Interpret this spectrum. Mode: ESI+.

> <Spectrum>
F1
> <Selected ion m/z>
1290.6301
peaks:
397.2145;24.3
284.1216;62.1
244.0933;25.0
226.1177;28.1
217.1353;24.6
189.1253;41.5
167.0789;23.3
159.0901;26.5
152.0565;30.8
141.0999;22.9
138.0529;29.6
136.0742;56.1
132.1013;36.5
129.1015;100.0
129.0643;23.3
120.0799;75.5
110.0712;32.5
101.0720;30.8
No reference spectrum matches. Formula: undetermined. Elutes at 411 s.

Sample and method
Source: Homo sapiens
MS platform: maXis
Study design: Human gastrointestinal mucosal biopsies and stool were profiled by untargeted LC-MS metabolomics. Aqueous and organic extraction fractions were measured separately.
Material: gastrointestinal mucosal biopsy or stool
Method: aqueous extract, maXis
Project: Human dataset
